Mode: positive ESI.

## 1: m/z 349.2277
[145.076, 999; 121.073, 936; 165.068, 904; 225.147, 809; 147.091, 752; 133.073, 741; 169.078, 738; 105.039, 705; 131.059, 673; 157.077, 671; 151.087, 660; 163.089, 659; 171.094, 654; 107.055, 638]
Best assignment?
Fragments with one fitting formula: 147.091 C9H11N2+, 145.076 C9H9N2+. Formula: undetermined. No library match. RT 307 s.

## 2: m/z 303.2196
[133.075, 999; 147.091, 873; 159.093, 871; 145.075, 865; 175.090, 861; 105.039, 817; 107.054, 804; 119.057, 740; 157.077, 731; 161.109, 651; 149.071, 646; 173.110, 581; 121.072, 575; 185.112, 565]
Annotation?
Formula: undetermined. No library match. RT 306 s.

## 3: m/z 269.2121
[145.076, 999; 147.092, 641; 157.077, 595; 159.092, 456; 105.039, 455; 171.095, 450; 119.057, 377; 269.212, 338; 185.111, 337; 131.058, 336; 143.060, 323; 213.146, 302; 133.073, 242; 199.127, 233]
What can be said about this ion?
Formula: undetermined. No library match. RT 290 s.

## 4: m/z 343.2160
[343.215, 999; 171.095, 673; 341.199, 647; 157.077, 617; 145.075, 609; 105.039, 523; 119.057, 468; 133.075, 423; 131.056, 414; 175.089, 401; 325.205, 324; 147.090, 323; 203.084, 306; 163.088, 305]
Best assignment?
Neutral losses: H2O to 325.205. Formula: undetermined. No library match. RT 289 s.

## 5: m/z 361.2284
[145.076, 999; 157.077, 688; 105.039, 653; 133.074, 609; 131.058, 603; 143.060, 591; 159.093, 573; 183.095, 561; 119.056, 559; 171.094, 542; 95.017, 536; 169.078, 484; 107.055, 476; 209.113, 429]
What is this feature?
Fragments with one fitting formula: 145.076 C9H9N2+. Formula: undetermined. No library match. RT 320 s.

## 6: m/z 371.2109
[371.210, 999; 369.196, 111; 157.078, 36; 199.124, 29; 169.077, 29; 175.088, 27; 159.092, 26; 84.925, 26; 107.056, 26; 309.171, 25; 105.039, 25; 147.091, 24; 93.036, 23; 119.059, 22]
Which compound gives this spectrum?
Fragments with one fitting formula: 159.092 C10H11N2+, 147.091 C9H11N2+. Formula: undetermined. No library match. RT 312 s.

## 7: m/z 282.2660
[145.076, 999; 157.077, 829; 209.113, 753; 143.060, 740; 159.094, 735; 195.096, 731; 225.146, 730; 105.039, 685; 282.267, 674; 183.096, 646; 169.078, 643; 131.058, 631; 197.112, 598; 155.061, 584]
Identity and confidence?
Formula: undetermined. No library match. RT 298 s.

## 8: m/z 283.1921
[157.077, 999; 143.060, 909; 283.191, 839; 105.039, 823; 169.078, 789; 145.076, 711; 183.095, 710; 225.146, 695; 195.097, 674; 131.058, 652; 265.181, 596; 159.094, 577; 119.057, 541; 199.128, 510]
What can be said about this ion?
Neutral losses: H2O to 265.181. Fragments with one fitting formula: 157.077 C10H9N2+, 145.076 C9H9N2+, 143.060 C9H7N2+. Formula: undetermined. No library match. RT 290 s.

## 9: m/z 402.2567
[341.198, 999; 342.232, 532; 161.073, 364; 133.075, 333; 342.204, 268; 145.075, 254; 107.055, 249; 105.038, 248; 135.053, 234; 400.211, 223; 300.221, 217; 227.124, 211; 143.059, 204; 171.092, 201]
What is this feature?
Fragments with one fitting formula: 171.092 C11H11N2+, 145.075 C9H9N2+. Formula: undetermined. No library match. RT 292 s.

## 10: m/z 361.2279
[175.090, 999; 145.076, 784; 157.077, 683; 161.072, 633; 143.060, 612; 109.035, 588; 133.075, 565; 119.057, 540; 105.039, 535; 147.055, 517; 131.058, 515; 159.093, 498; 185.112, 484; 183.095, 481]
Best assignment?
Fragments with one fitting formula: 145.076 C9H9N2+. Formula: undetermined. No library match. RT 290 s.

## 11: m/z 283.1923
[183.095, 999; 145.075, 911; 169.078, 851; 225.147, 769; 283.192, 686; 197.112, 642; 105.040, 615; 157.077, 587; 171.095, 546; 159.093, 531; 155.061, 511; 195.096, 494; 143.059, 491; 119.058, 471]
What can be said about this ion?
Formula: undetermined. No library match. RT 322 s.

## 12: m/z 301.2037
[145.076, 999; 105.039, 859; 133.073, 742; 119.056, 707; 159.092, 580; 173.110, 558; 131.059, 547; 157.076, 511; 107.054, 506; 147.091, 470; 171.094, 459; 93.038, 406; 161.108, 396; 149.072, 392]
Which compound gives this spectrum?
Fragments with one fitting formula: 157.076 C10H9N2+, 147.091 C9H11N2+, 145.076 C9H9N2+. Formula: undetermined. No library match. RT 311 s.

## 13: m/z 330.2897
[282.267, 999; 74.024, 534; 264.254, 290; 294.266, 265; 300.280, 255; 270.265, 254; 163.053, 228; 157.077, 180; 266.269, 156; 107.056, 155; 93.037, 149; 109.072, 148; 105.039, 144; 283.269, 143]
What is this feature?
Neutral losses: CH2O to 300.280. Fragments with one fitting formula: 74.024 C2H4NO2+. Formula: undetermined. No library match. RT 310 s.

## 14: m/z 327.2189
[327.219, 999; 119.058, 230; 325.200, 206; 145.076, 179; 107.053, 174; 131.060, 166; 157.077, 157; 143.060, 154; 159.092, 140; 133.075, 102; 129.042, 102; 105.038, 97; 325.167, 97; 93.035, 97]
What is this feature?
Fragments with one fitting formula: 159.092 C10H11N2+, 145.076 C9H9N2+. Formula: undetermined. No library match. RT 317 s.

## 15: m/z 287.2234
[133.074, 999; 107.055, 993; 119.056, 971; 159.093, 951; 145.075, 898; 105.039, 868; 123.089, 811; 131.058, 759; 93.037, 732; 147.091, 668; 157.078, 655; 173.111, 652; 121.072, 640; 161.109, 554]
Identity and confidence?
Fragments with one fitting formula: 147.091 C9H11N2+, 145.075 C9H9N2+. Formula: undetermined. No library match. RT 302 s.

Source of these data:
Organism or sample type: Sarcophyton glaucum
Mass spectrometer: maXis
Run details: material: soft coral crude extract; method: C18 reverse phase, ESI positive, maXis; setting: Siaies Tunnel; latitude and longitude as deposited: 7.31 N, 134.23 E; extract: dichloromethane-methanol (1:1); strain: S. glaucum clade D
Dataset: Sarcophyton coral samples from Palau
Accession: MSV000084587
